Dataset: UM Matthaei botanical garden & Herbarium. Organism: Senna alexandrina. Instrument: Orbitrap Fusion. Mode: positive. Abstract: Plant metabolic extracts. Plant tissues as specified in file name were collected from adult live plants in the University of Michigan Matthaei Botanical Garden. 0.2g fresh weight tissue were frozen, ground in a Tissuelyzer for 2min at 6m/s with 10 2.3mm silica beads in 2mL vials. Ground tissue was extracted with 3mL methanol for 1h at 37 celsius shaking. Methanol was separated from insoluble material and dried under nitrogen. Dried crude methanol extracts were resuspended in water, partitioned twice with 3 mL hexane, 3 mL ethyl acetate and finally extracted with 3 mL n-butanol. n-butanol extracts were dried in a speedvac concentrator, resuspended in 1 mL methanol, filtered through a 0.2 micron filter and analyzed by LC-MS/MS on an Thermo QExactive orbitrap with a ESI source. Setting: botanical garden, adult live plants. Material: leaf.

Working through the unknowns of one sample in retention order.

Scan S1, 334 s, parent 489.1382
strong (>30%): 343.0805 [C18H15O7+]
medium (5-30%): 71.0497 [C4H7O+] 85.0288 [C4H5O2+] 129.0546 [C6H9O3+]
Result: Likely formula C24H24O11 ([M+H]+, ion C24H25O11+).

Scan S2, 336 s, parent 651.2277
strong (>30%): 379.0804 397.0909 [C21H17O8+] 415.1017 [C21H19O9+]
medium (5-30%): 299.0542 [C16H11O6+] 313.0700 315.0491 [C16H11O7+] 337.0698 [C19H13O6+] 353.0647 [C19H13O7+] 453.1536 [C25H25O8+]
weak (<5%): 323.0548 341.0654 351.0849
Result: Likely formula C31H38O15 ([M+H]+, ion C31H39O15+). A better scan would help confirm this.

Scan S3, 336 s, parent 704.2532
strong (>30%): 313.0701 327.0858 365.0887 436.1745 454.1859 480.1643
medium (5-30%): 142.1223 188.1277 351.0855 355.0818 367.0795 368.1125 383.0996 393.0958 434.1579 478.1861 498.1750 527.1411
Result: Tentative formulas, best first: C34H42NO15+ (97% of fragment height).

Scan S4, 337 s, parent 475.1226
strong (>30%): 343.0804 [C18H15O7+]
medium (5-30%): 313.0698 325.0699 [C18H13O6+] 329.0647 [C17H13O7+] 341.0650 [C18H13O7+] 353.0646 [C19H13O7+] 355.0805 [C19H15O7+] 357.0961 [C19H17O7+] 383.0752 [C20H15O8+ (C3H8O3 lost)] 397.0909 [C21H17O8+ (C2H6O3 lost)] 399.0702 [C20H15O9+ (C3H8O2 lost)] 415.1014 [C21H19O9+ (C2H4O2 lost)] 425.0857 [C22H17O9+ (CH6O2 lost)] 439.1015 [C23H19O9+ (2 H2O lost)] 443.0963 [C22H19O10+ (CH4O lost)]
weak (<5%): 327.0852 [C18H15O6+] 351.0854 [C20H15O6+] 407.0752 [C22H15O8+ (CH8O3 lost)]
Result: Likely formula C23H22O11 ([M+H]+, ion C23H23O11+).

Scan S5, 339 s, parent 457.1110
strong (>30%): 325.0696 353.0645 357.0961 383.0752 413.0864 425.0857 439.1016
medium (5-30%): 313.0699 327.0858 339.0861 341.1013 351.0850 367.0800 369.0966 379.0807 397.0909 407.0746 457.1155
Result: Precursor loses H2O to 439.1016, CH4O to 425.0857, C2H4O2 to 397.0909, C5H8O4 to 325.0696. Tentative formulas, best first: C23H21O10+ (97% of fragment height); C21H22NaO10+ (100% of fragment height). Under C23H21O10+: peaks explained: 439.1016 C23H19O9+, 425.0857 C22H17O9+, 413.0864 C21H17O9+, 407.0746 C22H15O8+, 397.0909 C21H17O8+, 383.0752 C20H15O8+, 379.0807 C21H15O7+, 369.0966 C20H17O7+, 367.0800 C20H15O7+, 357.0961 C19H17O7+, 353.0645 C19H13O7+, 351.0850 C20H15O6+, 341.1013 C19H17O6+, 339.0861 C19H15O6+, 327.0858 C18H15O6+, 325.0696 C18H13O6+.

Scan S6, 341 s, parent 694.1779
strong (>30%): 313.0698 343.0803 450.1003 [C24H20NO6S+] 512.1000 530.1104 548.1208
medium (5-30%): 71.0497 [C4H7O+] 85.0288 [C4H5O2+] 301.0700 329.0644 341.0647 353.0656 [C19H13O7+] 355.0807 381.0952 466.0939 468.1173 [C17H26NO12S+] 486.0812 494.0888 [C22H22O11S+•]
Result: Likely formula C31H35NO15S ([M+H]+, ion C31H36NO15S+).

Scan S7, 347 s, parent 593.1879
strong (>30%): 369.0951 395.1086 413.1217 [C22H21O8+] 431.1323 [C22H23O9+]
medium (5-30%): 71.0496 [C4H7O+] 85.0288 [C4H5O2+] 301.0699 [C16H13O6+] 313.0701 327.0850 [C18H15O6+] 335.3658 335.4012 351.0853 [C20H15O6+] 357.0959 [C19H17O7+] 409.0894 411.1009 429.1063 447.1225 575.1787 [C28H31O13+ (H2O lost)]
Result: Likely formula C28H32O14 ([M+H]+, ion C28H33O14+). Likely class: Flavonoids.
Possible structures for C28H32O14 [M+H]+ (probability): COc1cc(-c2cc(=O)c3c(O)c(C4CC(O)C(O)C(C)O4)c(OC4OC(CO)C(O)C(O)C4O)cc3o2)ccc1O 0.18; Torosaflavone B 3'-O-glucopyranoside, COc1ccc(-c2cc(=O)c3c(O)c(C4CC(O)C(O)C(C)O4)c(O)cc3o2)cc1OC1OC(CO)C(O)C(O)C1O 0.05; something else 0.77

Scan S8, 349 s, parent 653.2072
strong (>30%): 327.0855 [C18H15O6+] 343.0803 [C18H15O7+] 489.1380 [C24H25O11+] 571.1433 [C28H27O13+ (C2H10O3 lost)]
medium (5-30%): 329.0639 337.0699 [C19H13O6+] 353.0637 409.0903 425.0857 443.0960 [C22H19O10+] 475.1227 [C23H23O11+] 499.1227 515.1174 585.1597 [C29H29O13+ (CH8O3 lost)] 589.1541 [C28H29O14+ (C2H8O2 lost)] 603.1668
weak (<5%): 505.1310 527.1168
Result: Likely formula C30H36O16 ([M+H]+, ion C30H37O16+). A better scan would help confirm this.
